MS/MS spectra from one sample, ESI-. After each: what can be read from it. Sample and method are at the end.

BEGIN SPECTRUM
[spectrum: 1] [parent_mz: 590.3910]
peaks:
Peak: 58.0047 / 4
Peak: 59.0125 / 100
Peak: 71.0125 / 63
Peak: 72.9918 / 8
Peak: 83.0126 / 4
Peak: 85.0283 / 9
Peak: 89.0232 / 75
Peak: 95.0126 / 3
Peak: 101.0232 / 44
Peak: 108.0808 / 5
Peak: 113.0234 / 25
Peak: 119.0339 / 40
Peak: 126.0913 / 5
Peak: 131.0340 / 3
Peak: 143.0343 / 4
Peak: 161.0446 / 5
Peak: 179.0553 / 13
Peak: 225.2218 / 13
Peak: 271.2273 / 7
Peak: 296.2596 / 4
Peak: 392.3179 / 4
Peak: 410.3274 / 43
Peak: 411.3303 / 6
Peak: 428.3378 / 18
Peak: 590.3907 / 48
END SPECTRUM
Mass differences fit C6H10O5 to 428.3378, C6H12O6 to 410.3274. No formula scored well. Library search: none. Energy setting: 27.5.

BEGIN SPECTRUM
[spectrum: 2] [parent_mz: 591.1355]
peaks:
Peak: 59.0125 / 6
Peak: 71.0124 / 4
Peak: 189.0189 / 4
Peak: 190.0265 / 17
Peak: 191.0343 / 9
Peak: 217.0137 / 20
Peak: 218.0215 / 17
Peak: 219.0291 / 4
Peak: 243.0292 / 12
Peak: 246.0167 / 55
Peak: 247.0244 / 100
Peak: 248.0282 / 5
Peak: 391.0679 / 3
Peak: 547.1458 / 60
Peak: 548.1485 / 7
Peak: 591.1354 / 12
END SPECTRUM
Mass differences fit CO2 to 547.1458. Tentative composition C27H27O15-. Energy setting: 27.5.

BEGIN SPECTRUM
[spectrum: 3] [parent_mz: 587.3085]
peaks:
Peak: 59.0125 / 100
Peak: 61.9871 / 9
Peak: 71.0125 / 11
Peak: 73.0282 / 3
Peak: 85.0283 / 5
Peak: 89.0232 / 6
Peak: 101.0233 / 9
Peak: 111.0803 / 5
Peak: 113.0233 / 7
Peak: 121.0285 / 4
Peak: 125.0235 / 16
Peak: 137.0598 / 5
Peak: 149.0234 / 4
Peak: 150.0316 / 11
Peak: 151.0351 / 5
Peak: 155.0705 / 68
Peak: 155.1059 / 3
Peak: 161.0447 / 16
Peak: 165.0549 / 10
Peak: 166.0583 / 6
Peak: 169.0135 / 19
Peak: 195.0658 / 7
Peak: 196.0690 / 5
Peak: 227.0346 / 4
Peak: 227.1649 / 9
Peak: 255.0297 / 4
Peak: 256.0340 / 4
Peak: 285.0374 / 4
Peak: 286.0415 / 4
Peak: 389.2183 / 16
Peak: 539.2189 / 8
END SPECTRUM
Tentative composition C29H47O12-. The call may need more than this one scan. Energy setting: 27.5.

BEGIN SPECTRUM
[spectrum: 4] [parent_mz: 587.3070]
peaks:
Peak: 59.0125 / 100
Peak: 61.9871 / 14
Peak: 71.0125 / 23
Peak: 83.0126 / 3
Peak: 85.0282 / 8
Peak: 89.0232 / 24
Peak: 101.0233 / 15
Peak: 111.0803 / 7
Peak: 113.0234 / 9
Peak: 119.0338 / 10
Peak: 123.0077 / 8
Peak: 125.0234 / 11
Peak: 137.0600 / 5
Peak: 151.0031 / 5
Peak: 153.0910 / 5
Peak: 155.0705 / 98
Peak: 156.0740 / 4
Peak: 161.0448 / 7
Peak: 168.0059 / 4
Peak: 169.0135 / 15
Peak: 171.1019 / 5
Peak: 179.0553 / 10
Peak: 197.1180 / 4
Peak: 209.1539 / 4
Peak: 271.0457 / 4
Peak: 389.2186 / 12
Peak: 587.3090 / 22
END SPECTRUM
Tentative composition C29H47O12-. The call may need more than this one scan. Energy setting: 27.5.

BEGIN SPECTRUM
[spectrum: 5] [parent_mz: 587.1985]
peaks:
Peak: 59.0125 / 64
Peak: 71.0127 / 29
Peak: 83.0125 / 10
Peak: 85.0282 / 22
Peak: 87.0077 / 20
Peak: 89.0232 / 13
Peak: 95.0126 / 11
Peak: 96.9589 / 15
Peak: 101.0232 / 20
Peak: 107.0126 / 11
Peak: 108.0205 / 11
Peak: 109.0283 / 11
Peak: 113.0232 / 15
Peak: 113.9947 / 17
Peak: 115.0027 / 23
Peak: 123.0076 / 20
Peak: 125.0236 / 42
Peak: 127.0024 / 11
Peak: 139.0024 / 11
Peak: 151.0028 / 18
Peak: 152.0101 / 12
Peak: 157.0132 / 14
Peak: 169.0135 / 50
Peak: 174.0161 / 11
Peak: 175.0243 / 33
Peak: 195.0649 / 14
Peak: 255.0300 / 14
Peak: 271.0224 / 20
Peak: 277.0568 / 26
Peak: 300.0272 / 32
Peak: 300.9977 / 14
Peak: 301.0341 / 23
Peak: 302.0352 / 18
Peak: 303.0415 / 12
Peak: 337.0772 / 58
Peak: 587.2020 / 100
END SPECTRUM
Fragments with one fitting formula: 108.0205 C4H2N3O-. No formula scored well. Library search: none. Energy setting: 27.5.

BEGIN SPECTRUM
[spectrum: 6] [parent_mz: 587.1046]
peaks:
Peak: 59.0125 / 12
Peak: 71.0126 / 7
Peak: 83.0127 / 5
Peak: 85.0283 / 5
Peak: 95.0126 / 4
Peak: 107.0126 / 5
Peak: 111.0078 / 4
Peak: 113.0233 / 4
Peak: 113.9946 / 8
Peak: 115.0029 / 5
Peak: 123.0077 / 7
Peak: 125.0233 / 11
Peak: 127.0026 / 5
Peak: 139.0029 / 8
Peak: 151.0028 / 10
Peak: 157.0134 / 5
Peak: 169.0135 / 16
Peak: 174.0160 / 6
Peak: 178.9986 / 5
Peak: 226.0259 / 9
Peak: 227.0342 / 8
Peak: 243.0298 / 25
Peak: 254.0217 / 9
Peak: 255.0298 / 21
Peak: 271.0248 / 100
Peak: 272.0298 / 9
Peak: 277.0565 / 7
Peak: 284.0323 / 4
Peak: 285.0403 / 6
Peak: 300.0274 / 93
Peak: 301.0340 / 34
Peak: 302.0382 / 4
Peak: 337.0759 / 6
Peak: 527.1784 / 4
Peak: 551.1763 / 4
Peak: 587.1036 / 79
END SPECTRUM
C27H23O15-; most likely C27H24O15 as [M-H]-. No structure assigned. Likely class: Flavonoids. Energy setting: 27.5.

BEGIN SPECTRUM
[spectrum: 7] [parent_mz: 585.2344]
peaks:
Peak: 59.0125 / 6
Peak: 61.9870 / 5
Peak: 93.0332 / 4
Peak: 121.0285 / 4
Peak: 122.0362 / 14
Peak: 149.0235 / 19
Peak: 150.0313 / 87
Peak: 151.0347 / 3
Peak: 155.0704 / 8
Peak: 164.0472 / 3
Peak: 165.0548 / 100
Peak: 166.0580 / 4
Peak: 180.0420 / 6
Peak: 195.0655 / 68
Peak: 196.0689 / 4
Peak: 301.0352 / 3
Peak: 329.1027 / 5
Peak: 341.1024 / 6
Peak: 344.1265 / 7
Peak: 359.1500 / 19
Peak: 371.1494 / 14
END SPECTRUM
Fragments with one fitting formula: 150.0313 C6H4N3O2-, 122.0362 C5H4N3O-. No formula scored well. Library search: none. Energy setting: 27.5.

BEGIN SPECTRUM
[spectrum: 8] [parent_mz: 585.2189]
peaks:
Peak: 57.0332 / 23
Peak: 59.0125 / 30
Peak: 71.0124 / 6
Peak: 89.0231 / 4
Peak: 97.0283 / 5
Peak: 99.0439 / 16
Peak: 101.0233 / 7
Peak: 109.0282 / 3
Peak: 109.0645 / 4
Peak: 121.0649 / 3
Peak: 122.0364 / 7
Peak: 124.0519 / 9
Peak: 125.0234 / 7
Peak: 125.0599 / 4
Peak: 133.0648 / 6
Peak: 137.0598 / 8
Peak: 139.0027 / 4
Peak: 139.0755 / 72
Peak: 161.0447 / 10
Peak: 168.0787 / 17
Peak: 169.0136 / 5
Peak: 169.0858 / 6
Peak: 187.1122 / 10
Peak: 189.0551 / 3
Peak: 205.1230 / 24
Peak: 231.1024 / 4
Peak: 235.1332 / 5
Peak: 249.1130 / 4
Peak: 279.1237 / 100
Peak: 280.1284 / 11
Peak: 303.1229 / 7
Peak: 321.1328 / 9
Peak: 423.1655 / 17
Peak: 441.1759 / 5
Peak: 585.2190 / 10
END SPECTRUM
Mass differences fit C6H10O5 to 423.1655. Fragments with one fitting formula: 124.0519 C5H6N3O-, 122.0364 C5H4N3O-. No formula scored well. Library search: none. Energy setting: 27.5.

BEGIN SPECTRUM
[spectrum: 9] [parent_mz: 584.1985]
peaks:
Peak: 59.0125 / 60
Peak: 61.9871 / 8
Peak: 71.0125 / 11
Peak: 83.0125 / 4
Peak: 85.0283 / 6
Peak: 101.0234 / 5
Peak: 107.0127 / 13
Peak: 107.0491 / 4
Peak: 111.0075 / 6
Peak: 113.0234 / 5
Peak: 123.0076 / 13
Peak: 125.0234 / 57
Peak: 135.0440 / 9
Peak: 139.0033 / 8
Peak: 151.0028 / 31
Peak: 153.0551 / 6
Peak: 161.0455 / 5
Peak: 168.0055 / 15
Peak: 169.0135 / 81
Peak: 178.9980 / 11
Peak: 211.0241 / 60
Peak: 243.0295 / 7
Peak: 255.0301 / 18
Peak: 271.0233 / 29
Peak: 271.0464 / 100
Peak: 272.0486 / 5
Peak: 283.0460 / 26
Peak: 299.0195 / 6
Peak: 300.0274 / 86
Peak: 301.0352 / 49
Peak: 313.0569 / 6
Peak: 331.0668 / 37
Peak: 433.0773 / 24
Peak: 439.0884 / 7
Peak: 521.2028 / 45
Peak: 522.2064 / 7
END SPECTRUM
C26H34NO14-; most likely C26H35NO14 as [M-H]-. No structure assigned. Energy setting: 27.5.

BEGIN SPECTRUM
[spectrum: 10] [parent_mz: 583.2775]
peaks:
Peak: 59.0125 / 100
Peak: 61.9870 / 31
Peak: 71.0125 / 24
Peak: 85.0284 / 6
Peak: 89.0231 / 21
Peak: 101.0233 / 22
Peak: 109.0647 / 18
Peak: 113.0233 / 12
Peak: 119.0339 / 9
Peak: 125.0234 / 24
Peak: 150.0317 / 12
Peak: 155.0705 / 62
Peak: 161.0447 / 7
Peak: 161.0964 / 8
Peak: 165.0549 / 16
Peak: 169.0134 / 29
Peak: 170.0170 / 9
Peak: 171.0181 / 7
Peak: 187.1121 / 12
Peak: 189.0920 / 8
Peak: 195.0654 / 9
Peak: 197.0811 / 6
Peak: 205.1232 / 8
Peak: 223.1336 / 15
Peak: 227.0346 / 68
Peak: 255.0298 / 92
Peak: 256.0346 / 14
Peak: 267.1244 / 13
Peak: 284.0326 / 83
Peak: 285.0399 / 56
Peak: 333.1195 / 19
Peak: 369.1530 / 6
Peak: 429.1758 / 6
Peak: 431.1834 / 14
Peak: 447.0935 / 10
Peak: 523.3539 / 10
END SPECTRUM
Formula candidates: C30H39N4O8- (91% of fragment height). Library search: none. Energy setting: 27.5.

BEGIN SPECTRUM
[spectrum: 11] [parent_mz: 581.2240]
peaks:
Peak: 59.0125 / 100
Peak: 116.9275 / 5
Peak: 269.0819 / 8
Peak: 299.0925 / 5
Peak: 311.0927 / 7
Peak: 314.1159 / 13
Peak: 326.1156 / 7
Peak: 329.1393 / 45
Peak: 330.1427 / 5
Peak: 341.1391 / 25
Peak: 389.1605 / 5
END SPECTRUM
Tentative composition C28H37O13-. Energy setting: 27.5.

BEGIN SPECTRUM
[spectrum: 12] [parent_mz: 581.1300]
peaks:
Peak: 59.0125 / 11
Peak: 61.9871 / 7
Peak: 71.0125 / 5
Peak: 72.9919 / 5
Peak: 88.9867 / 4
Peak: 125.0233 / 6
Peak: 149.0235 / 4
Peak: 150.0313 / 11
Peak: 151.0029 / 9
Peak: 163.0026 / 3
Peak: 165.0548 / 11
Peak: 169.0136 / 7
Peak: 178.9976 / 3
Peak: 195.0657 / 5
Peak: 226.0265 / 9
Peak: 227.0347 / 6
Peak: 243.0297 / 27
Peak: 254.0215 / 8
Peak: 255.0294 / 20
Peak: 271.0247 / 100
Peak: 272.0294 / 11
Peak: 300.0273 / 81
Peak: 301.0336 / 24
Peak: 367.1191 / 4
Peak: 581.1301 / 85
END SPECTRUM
[M-H]- of C29H26O13; a weak lead is O=C(Cc1ccccc1)OCC1OC(Oc2c(-c3ccc(O)c(O)c3)oc3cc(O)cc(O)c3c2=O)C(O)C(O)C1O or something close to it. Likely class: Flavonoids. Energy setting: 27.5.
Structure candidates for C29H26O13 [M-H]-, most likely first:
  O=C(Cc1ccccc1)OCC1OC(Oc2c(-c3ccc(O)c(O)c3)oc3cc(O)cc(O)c3c2=O)C(O)C(O)C1O: 0.39
  none of these: 0.61

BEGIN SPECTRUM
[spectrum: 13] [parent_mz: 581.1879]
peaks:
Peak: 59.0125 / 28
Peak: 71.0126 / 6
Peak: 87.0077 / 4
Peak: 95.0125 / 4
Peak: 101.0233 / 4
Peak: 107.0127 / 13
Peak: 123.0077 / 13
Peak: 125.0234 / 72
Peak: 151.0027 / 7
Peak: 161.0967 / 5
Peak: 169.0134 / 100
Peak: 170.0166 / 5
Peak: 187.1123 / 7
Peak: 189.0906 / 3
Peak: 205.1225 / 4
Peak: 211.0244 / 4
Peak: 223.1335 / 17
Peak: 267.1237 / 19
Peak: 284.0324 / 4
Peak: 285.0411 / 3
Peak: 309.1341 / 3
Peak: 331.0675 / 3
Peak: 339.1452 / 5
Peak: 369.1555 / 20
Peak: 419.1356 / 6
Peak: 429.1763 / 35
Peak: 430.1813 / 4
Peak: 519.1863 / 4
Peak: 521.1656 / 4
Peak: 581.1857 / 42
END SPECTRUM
Tentative composition C27H33O14-. The call may need more than this one scan. Energy setting: 27.5.

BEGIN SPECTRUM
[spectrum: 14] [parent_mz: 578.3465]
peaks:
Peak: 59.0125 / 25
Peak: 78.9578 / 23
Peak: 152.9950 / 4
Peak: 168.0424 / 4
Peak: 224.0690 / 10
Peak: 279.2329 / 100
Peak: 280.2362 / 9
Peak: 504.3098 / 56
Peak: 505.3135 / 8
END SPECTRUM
A weak lead: LPC 18:2, C26H50NO7P, [M+CH3COO]-. Energy setting: 27.5.

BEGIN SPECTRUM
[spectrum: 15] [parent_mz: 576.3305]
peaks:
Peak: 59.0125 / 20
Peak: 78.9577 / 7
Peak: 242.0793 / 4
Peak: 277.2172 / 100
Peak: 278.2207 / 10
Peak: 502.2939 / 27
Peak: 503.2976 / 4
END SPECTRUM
C28H51NO9P-; most likely C26H48NO7P as [M+CH3COO]-. No structure assigned. Likely class: Glycerophospholipids. Energy setting: 27.5.

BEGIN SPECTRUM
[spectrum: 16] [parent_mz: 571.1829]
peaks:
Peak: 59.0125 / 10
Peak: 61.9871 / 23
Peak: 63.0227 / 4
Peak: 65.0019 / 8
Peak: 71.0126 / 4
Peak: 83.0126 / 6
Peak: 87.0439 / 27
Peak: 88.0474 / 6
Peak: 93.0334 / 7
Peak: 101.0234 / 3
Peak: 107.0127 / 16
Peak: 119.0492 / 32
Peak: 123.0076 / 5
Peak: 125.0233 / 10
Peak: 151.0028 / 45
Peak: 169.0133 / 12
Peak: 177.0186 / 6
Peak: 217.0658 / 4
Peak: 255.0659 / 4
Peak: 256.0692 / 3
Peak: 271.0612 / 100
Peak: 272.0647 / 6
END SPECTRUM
Formula candidates: C30H27N4O8- (83% of fragment height). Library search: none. Energy setting: 27.5.

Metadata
Organism listed for the study: Triadica sebifera
MS platform: Q Exactive
Data set: Reference metabolome of Triadica sebifera, several tissues, redundant spectra removed
